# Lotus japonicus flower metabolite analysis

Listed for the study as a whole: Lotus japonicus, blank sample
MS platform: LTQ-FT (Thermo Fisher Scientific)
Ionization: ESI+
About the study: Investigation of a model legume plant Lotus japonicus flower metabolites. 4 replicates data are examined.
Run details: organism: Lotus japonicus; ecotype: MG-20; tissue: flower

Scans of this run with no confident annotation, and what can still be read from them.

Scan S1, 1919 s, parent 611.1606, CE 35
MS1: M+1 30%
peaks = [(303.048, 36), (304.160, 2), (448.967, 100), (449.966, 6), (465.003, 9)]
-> Ion formula probably C27H31O16+. A better scan would help confirm this. Much of the strong signal is not assigned to this ion.

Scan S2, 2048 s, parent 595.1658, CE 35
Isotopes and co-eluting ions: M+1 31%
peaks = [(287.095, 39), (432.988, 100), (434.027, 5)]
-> Ion formula probably C27H31O15+. Much of the strong signal is not assigned to this ion.

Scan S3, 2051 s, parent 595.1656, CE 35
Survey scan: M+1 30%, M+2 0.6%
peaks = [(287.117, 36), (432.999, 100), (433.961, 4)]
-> Ion formula probably C27H31O15+. A better scan would help confirm this. Much of the strong signal is not assigned to this ion.

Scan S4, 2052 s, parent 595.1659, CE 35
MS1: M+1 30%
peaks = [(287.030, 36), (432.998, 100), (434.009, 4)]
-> Ion formula probably C27H31O15+. A better scan would help confirm this. Much of the strong signal is not assigned to this ion.

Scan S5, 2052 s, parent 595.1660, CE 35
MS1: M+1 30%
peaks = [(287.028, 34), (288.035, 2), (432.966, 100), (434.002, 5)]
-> Ion formula probably C27H31O15+. A better scan would help confirm this. Much of the strong signal is not assigned to this ion.

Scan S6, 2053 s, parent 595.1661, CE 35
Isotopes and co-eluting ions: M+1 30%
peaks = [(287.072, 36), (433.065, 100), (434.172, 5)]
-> Ion formula probably C27H31O15+. A better scan would help confirm this. Estimated probability 0.88.
Chance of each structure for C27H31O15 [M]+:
- Cyanidin-3-O-rutinoside, CC1OC(OCC2OC(Oc3cc4c(O)cc(O)cc4[o+]c3-c3ccc(O)c(O)c3)C(O)C(O)C2O)C(O)C(O)C1O (0.21)
- not listed (0.79)
Peaks:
- m/z 433.065 C16H17O14+
- m/z 287.072 C19H11O3+

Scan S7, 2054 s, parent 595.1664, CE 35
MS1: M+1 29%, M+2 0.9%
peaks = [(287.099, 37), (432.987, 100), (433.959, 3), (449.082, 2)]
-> Ion formula probably C27H31O15+. Much of the strong signal is not assigned to this ion.

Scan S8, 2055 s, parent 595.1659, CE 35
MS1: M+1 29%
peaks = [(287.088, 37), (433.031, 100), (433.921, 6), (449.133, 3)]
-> Ion formula probably C27H31O15+. A better scan would help confirm this. Much of the strong signal is not assigned to this ion.

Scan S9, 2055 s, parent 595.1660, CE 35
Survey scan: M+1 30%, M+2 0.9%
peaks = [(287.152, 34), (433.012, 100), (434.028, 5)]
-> Ion formula probably C27H31O15+. A better scan would help confirm this. Much of the strong signal is not assigned to this ion.

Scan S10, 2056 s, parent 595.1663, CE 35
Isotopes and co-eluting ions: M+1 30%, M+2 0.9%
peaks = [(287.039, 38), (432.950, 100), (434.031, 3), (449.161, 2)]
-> Ion formula probably C27H31O15+. A better scan would help confirm this. Much of the strong signal is not assigned to this ion.

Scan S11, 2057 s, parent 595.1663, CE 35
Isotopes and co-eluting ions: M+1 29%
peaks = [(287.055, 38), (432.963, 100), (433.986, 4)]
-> Ion formula probably C27H31O15+. Much of the strong signal is not assigned to this ion.

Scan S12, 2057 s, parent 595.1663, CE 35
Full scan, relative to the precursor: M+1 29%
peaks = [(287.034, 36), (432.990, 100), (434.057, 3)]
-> Ion formula probably C27H31O15+. A better scan would help confirm this. Much of the strong signal is not assigned to this ion.

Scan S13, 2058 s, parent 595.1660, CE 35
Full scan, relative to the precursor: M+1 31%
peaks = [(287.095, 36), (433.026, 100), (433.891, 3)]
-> Ion formula probably C27H31O15+. Estimated probability 0.66.
Peaks:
- m/z 433.026 C15H13O15+
- m/z 287.095 C9H19O10+

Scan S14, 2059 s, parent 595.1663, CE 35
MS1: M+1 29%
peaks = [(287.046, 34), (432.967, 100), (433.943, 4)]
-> Ion formula probably C27H31O15+. A better scan would help confirm this. Much of the strong signal is not assigned to this ion.

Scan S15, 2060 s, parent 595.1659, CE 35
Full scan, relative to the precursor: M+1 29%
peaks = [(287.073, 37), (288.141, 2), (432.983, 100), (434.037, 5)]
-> Ion formula probably C27H31O15+. A better scan would help confirm this. Much of the strong signal is not assigned to this ion.

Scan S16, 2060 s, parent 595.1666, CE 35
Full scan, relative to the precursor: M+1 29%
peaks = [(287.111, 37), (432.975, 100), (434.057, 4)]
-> Ion formula probably C27H31O15+. A better scan would help confirm this. Much of the strong signal is not assigned to this ion.
